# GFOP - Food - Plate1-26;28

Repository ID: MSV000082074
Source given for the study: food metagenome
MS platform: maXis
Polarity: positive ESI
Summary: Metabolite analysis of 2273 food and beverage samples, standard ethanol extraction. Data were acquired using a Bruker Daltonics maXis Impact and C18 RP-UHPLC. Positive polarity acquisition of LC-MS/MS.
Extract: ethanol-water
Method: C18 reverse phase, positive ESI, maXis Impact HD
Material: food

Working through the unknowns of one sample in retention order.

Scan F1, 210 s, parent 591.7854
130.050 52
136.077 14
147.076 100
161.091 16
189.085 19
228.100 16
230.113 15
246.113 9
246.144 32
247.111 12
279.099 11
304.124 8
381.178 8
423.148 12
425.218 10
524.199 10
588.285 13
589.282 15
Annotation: Fragments with one fitting formula: 161.091 C6H13N2O3+, 147.076 C5H11N2O3+, 130.050 C5H8NO3+.

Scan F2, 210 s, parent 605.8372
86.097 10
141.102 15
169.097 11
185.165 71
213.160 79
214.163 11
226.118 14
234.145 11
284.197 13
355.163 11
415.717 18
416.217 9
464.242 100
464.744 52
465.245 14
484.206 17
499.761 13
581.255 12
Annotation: Fragments with one fitting formula: 141.102 C7H13N2O+.

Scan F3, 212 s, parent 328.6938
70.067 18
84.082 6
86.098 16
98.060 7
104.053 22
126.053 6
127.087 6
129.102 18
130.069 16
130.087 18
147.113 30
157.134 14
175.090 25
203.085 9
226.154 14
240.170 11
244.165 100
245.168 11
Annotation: Not annotated.

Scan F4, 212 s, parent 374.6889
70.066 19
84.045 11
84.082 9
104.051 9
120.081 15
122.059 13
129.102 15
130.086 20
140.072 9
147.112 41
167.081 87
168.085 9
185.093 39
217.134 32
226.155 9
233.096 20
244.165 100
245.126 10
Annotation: Fragments with one fitting formula: 167.081 C8H11N2O2+, 130.086 C6H12NO2+, 120.081 C8H10N+, 84.045 C4H6NO+.

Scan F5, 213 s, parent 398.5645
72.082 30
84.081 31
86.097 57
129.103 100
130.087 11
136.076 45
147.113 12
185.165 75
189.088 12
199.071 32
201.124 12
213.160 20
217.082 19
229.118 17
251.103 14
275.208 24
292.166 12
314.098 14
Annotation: Fragments with one fitting formula: 147.113 C6H15N2O2+, 136.076 C8H10NO+, 129.103 C6H13N2O+, 86.097 C5H12N+, 84.081 C5H10N+.

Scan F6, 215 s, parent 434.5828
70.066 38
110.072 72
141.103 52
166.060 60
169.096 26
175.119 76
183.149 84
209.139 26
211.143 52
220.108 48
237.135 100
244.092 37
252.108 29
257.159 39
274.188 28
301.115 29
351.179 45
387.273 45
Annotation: Fragments with one fitting formula: 166.060 C7H8N3O2+, 141.103 C7H13N2O+.

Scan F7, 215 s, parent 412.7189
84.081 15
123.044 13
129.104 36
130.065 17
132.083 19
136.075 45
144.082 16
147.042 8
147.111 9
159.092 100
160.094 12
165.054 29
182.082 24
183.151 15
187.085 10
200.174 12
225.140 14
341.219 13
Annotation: Fragments with one fitting formula: 159.092 C10H11N2+, 130.065 C9H8N+, 123.044 C7H7O2+, 84.081 C5H10N+.

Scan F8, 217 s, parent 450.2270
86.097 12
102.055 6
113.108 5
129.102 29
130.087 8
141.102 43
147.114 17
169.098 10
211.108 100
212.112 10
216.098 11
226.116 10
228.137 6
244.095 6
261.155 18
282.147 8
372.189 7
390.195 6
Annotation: Fragments with one fitting formula: 113.108 C6H13N2+, 102.055 C4H8NO2+.
